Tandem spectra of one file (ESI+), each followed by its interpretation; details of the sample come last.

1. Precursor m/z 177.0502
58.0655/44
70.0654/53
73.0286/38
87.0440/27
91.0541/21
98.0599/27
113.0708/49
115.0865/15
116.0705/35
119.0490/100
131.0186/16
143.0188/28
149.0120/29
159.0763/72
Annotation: Fragments with one fitting formula: 91.0541 C7H7+, 87.0440 C4H7O2+, 73.0286 C3H5O2+. Commonly read as 91.0541 (benzyl or tropylium), though other structures fit. RT 0.3 min.

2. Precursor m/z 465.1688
112.0505/12
182.0811/5 "C9H12NO3+"
184.0452/5 "C4H10NO7+"
198.9853/12 "C5H4NaO7+"
213.0008/6 "C6H6NaO7+"
226.0689/6 "C8H13NNaO5+"
244.0790/100 "C8H15NNaO6+"
245.0826/9
315.0316/7 "C7H11N2O12+"
Annotation: Tentatively N-acetylglucosamine, CC(=O)NC1C(O)OC(CO)C(O)C1O or a related isomer (C8H15NO6, [2M+Na]+). Class: Organooxygen compounds. Another ion of the same compound would help confirm this. RT 0.3 min.

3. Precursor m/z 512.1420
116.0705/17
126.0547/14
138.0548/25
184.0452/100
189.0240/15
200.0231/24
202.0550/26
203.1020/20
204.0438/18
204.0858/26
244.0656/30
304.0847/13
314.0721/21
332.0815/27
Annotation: Mass differences fit C6H12O6 to 332.0815. Fragments with one fitting formula: 116.0705 C5H10NO2+. RT 0.3 min.

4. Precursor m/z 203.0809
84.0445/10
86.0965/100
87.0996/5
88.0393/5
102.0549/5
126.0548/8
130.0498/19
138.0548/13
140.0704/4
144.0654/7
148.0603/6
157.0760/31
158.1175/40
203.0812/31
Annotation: The ion is C11H11N2O2+. Some main peaks are unassigned, so the spectrum may be mixed. RT 0.4 min.

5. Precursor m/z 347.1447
72.0810/85 "C4H10N+"
84.0808/25 "C5H10N+"
86.0964/94 "C5H12N+"
88.1121/90 "C5H14N+"
126.0546/31 "C6H8NO2+"
138.0547/90 "C7H8NO2+"
148.0601/25 "C5H10NO4+"
168.0651/21 "C8H10NO3+"
171.1490/46 "C9H19N2O+"
173.1283/59 "C8H17N2O2+"
187.1439/100 "C9H19N2O2+"
199.1437/25 "C10H19N2O2+"
215.1393/23 "C10H19N2O3+"
303.1082/35 "C13H19O8+ loss of CH4N2"
Annotation: Likely formula C14H22N2O8 ([M+H]+, ion C14H23N2O8+). RT 0.5 min.

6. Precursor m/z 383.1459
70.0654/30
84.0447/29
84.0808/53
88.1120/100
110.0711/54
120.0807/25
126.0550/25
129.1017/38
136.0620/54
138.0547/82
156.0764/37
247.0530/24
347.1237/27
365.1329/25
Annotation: Mass differences fit 2 H2O to 347.1237. Fragments with one fitting formula: 120.0807 C8H10N+, 88.1120 C5H14N+, 84.0808 C5H10N+, 84.0447 C4H6NO+, 70.0654 C4H8N+. Commonly read as 120.0807 (phenylalanine immonium), 84.0808 (lysine or pipecolate immonium), 84.0447 (glutamate or glutamine fragment), though other structures fit. RT 0.5 min.

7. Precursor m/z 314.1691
70.0654/36 "C4H8N+"
72.0809/11 "C4H10N+"
84.0808/30 "C5H10N+"
86.0965/22 "C5H12N+"
95.0603/16 "C5H7N2+"
105.0333/13 "C7H5O+"
110.0712/37 "C5H8N3+"
116.0703/17 "C5H10NO2+"
149.0597/96 "C9H9O2+"
153.0408/17
209.0263/12
268.0969/23
268.1647/62 "C13H22N3O3+ loss of CH2O2"
314.1701/100 "precursor"
Annotation: Ion formula probably C14H24N3O5+. A better scan would help confirm this. RT 0.6 min.

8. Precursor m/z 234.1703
84.9599/7
86.0963/5 "C5H12N+"
88.0215/5
113.9635/17
135.0802/5 "C9H11O+ loss of C2H13NO3"
153.0905/6 "C9H13O2+ loss of C2H11NO2"
158.0605/5
160.0967/16 "C7H14NO3+ loss of C4H10O"
179.1062/9
216.1593/100 "C11H22NO3+ loss of H2O"
217.1627/12
234.1698/8 "precursor"
Annotation: Likely formula C11H23NO4 ([M+H]+, ion C11H24NO4+). RT 1.0 min.

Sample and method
Species: Mus musculus
MS platform: Q Exactive
Preparation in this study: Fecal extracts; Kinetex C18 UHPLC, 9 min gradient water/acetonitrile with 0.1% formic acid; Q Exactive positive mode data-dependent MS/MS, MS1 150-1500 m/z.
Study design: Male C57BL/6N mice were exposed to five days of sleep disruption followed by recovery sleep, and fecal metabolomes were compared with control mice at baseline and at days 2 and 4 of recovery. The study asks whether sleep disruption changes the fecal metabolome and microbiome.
Material: feces
Strain: C57BL/6N
Method: C18 UHPLC, Q Exactive, positive mode
Dataset: Mouse Sleep Disruption Study and Intervation
Accession: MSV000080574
